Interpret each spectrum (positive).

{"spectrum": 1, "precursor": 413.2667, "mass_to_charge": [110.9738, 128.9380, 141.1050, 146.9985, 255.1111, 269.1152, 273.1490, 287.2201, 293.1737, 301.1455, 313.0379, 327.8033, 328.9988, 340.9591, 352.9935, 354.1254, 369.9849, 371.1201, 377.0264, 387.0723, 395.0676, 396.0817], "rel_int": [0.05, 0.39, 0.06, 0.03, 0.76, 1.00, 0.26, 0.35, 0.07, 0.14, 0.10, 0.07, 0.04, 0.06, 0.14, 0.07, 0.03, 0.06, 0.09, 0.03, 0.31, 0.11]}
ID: Best ion formula, uncertain: C24H38NaO4+. Eluted at 1.0 min.

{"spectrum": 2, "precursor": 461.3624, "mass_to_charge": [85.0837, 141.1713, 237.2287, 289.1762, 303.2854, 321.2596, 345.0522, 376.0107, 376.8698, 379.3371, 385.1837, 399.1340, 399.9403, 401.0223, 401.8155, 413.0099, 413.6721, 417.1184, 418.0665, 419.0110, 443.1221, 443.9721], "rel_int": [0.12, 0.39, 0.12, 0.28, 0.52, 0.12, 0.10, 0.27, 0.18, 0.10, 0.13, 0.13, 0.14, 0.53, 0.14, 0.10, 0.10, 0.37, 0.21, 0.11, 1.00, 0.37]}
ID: Best ion formula, uncertain: C29H49O4+. Some main peaks are unassigned, so the spectrum may be mixed. Eluted at 1.1 min.

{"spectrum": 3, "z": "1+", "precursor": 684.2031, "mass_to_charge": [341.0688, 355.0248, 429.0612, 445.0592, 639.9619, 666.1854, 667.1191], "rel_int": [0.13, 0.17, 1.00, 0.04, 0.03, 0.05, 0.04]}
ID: Reads as siloxane background ion. This scan alone may not settle the call. (p = 0.93). Eluted at 1.5 min.

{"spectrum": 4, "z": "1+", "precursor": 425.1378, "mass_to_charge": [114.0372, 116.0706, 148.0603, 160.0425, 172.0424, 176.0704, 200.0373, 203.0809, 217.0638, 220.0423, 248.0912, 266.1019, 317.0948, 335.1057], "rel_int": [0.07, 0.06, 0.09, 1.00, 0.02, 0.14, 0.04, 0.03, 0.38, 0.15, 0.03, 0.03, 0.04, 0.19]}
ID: Ranked ion formulas (unconfirmed): C19H25N2O7S+ 0.65. The first would be C19H24N2O7S as [M+H]+. Assuming C19H25N2O7S+: assigned ions: 335.1057 C16H19N2O4S+, 317.0948 C16H17N2O3S+, 220.0423 C11H10NO2S+, 176.0704 C10H10NO2+, 160.0425 C6H10NO2S+, 148.0603 C5H10NO4+, 116.0706 C5H10NO2+, 114.0372 C5H8NS+. Eluted at 2.6 min.

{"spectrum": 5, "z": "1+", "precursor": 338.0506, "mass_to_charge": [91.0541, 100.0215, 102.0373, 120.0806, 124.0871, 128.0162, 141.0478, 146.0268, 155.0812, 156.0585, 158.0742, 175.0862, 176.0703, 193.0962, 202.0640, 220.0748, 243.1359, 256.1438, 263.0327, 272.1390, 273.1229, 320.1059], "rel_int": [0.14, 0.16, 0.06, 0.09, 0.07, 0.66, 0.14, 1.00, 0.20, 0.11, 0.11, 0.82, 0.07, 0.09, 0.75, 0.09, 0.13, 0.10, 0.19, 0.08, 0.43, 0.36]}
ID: By mass alone: 124.0871 C6H10N3+, 120.0806 C8H10N+, 91.0541 C7H7+. Eluted at 2.8 min.

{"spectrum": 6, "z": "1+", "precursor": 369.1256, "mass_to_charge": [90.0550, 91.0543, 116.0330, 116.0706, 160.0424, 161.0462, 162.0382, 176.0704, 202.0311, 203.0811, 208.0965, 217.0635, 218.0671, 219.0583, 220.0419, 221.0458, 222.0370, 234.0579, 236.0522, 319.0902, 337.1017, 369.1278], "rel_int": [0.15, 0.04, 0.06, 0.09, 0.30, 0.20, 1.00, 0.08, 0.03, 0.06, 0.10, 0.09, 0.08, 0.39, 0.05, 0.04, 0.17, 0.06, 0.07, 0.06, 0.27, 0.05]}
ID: By mass alone: 116.0706 C5H10NO2+, 90.0550 C3H8NO2+. Eluted at 2.8 min.

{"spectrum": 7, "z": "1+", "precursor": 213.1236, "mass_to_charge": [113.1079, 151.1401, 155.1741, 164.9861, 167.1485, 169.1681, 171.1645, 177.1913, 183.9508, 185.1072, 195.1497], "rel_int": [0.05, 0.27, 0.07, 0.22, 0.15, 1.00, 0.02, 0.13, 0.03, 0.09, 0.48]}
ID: Best ion formula, uncertain: C10H17N2O3+. This scan alone may not settle the call. Some main peaks are unassigned, so the spectrum may be mixed. Eluted at 2.8 min.

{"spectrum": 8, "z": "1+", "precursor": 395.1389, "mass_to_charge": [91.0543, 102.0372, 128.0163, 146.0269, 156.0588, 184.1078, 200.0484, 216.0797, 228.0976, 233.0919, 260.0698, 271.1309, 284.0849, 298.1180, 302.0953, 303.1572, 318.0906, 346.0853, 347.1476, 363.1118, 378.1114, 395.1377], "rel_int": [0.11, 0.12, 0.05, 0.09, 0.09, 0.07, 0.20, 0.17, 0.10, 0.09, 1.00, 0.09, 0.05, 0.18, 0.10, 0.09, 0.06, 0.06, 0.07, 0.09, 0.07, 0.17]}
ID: Ranked ion formulas (unconfirmed): C17H23N4O5S+ 0.78. The first would be C17H22N4O5S as [M+H]+. Assuming C17H23N4O5S+: assigned ions: 378.1114 C17H20N3O5S+, 363.1118 C16H19N4O4S+, 346.0853 C16H16N3O4S+, 318.0906 C15H16N3O3S+, 302.0953 C15H16N3O2S+, 298.1180 C16H16N3O3+, 284.0849 C15H14N3OS+, 260.0698 C9H14N3O4S+, 233.0919 C12H13N2O3+, 228.0976 C9H14N3O4+, 216.0797 C8H14N3O2S+, 200.0484 C7H10N3O2S+, 184.1078 C8H14N3O2+, 156.0588 C6H10N3S+, 146.0269 C5H8NO2S+, 128.0163 C5H6NOS+, 102.0372 C4H8NS+, 91.0543 C7H7+. Eluted at 2.8 min.

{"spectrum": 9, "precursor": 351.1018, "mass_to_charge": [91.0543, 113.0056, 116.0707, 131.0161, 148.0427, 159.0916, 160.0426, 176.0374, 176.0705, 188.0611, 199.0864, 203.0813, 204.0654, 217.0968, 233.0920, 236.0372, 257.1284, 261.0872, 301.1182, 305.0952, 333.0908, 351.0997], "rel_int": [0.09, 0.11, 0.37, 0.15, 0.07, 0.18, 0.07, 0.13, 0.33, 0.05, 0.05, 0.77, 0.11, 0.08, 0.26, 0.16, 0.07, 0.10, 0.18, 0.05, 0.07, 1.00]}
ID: Ion C16H19N2O5S+, likely [M+H]+ of C16H18N2O5S; structure open. (p = 0.78). Eluted at 2.8 min.
Assigned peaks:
- 91.0543 C7H7+
- 113.0056 C5H5OS+
- 116.0707 C5H10NO2+
- 131.0161 C5H7O2S+
- 148.0427 C5H10NO2S+
- 159.0916 C10H11N2+
- 160.0426 C6H10NO2S+
- 176.0374 C6H10NO3S+
- 176.0705 C10H10NO2+
- 199.0864 C12H11N2O+
- 203.0813 C11H11N2O2+
- 204.0654 C11H10NO3+
- 217.0968 C12H13N2O2+
- 233.0920 C12H13N2O3+
- 236.0372 C11H10NO3S+
- 257.1284 C15H17N2O2+ loss of CH2O3S
- 261.0872 C13H13N2O4+ loss of C3H6OS
- 301.1182 C16H17N2O4+ loss of H2OS
- 305.0952 C15H17N2O3S+ loss of CH2O2
- 333.0908 C16H17N2O4S+ loss of H2O
- 351.0997 C16H19N2O5S+ precursor
Possible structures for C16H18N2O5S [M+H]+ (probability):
- CC1(C)C(C(=O)O)N2C(=O)C(NC(=O)Cc3ccccc3)C2S1=O 15%
- O=c1[nH]c(=O)n(C2OC(CS)C(O)C2O)cc1Cc1ccccc1 4%
- not listed 81%

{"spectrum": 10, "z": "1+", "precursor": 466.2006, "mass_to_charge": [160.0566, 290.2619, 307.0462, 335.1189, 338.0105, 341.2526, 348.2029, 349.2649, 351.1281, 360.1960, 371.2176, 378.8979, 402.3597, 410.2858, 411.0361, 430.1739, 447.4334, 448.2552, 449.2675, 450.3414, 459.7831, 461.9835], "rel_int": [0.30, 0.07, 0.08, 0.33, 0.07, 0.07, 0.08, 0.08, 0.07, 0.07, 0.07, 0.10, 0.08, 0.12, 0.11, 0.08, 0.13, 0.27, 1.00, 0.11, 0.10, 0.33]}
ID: Best ion formula, uncertain: C22H32N3O6S+. This scan alone may not settle the call. Eluted at 2.8 min.

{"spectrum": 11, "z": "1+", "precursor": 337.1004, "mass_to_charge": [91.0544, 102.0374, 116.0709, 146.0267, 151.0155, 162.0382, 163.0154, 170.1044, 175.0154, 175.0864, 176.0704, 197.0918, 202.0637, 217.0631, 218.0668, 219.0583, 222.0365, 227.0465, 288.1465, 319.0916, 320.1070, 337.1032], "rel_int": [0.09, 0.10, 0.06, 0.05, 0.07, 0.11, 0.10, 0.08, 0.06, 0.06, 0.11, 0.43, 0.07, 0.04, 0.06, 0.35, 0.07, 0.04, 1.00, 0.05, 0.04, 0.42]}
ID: By mass alone: 116.0709 C5H10NO2+, 91.0544 C7H7+. Eluted at 2.9 min.

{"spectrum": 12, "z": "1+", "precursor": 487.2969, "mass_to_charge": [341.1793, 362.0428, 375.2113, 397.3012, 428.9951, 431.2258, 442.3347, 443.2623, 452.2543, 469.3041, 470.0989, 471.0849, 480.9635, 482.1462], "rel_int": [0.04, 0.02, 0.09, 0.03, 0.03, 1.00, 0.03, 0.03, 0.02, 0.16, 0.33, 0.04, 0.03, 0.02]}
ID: The ion is C29H44O4P+. This scan alone may not settle the call. Some main peaks are unassigned, so the spectrum may be mixed. Eluted at 3.0 min.

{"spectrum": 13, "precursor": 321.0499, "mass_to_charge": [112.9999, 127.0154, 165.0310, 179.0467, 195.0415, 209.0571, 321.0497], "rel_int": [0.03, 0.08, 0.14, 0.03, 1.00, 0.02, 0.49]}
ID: Ranked ion formulas (unconfirmed): C8H19O9P2+ 0.87. The first would be C8H18O9P2 as [M+H]+. Assuming C8H19O9P2+: assigned ions: 195.0415 C6H12O5P+, 165.0310 C5H10O4P+, 127.0154 C2H8O4P+. Eluted at 3.1 min.

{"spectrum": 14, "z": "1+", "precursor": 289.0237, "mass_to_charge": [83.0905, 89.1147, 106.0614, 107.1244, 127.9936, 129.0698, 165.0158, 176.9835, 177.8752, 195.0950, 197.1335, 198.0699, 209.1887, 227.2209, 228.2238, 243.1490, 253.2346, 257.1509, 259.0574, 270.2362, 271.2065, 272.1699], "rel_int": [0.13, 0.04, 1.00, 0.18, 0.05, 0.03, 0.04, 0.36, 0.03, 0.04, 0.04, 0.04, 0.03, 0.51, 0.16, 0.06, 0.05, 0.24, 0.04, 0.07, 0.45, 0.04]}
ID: The ion is C7H15O8P2+. This scan alone may not settle the call. Eluted at 3.1 min.

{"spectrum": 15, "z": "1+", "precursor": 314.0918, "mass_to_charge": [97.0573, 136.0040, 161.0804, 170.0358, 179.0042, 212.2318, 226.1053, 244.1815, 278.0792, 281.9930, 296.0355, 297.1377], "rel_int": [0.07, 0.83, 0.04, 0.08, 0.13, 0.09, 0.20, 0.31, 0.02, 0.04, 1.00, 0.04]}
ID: The ion is C11H16N5O4S+. This scan alone may not settle the call. Eluted at 3.2 min.

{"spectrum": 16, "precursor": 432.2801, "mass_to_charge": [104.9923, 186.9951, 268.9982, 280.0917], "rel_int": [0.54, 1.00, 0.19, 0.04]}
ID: The ion is C18H42NO10+. This scan alone may not settle the call. Eluted at 3.2 min.

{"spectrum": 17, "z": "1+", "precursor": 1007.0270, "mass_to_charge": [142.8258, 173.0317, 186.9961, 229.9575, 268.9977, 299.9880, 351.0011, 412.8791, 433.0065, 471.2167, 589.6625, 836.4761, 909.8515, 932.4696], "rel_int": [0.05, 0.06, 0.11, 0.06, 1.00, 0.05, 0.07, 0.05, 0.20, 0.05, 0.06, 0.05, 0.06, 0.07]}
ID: Reads as salt cluster ion (C24H36O24Na13+). (p = 0.54). Eluted at 3.3 min.

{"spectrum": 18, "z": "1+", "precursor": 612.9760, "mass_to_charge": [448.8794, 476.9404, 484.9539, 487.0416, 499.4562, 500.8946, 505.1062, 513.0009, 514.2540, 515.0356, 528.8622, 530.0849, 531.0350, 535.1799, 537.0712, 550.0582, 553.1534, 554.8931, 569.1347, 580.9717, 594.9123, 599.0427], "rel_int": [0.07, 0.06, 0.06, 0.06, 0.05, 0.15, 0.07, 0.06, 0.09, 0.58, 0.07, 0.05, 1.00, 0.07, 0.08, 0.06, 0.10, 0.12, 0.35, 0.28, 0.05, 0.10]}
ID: Reads as inorganic or metal-containing ion. This scan alone may not settle the call. (p = 0.78). Eluted at 3.3 min.

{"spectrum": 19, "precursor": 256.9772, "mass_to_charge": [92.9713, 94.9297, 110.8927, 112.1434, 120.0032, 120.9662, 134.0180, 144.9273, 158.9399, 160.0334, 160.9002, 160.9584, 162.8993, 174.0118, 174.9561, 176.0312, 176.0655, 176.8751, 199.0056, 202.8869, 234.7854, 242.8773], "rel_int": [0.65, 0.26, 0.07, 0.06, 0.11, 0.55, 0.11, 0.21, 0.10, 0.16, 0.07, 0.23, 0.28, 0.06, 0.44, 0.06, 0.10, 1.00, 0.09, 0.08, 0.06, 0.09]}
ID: Reads as inorganic or metal-containing ion. (p = 0.65). Eluted at 3.4 min.

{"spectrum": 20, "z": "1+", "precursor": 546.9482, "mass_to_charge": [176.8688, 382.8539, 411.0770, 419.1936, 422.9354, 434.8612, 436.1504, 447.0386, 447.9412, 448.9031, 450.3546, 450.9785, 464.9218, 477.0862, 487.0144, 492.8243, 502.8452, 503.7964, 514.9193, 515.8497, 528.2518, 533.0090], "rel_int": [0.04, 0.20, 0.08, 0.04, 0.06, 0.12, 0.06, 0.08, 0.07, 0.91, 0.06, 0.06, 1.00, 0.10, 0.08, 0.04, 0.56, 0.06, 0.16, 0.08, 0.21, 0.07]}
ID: Reads as inorganic or metal-containing ion. (p = 0.65). Eluted at 3.4 min.

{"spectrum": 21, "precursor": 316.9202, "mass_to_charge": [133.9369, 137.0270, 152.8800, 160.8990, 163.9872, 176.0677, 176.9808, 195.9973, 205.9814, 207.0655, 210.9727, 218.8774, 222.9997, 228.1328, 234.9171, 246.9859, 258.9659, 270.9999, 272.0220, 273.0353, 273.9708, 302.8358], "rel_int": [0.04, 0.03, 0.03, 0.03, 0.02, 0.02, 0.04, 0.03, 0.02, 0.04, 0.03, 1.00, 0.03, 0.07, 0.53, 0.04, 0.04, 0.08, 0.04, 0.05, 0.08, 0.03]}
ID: Reads as inorganic or metal-containing ion. (p = 0.65). Eluted at 3.4 min.

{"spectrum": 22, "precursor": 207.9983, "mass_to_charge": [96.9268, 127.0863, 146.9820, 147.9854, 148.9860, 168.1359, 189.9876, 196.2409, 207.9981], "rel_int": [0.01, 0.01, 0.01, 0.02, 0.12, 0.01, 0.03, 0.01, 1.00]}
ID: Best ion formula, uncertain: C3H8NNaO6P+. Eluted at 3.4 min.

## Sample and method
Source: Homo sapiens
MS platform: LTQ Orbitrap Velos
Time: 36 h
Treatment: mock infection
Strain: Calu-3
Method: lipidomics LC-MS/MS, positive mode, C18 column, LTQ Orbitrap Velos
Extract: MPLEx chloroform/methanol, organic phase (lipids)
Material: cultured lung cells, lipid extract
Data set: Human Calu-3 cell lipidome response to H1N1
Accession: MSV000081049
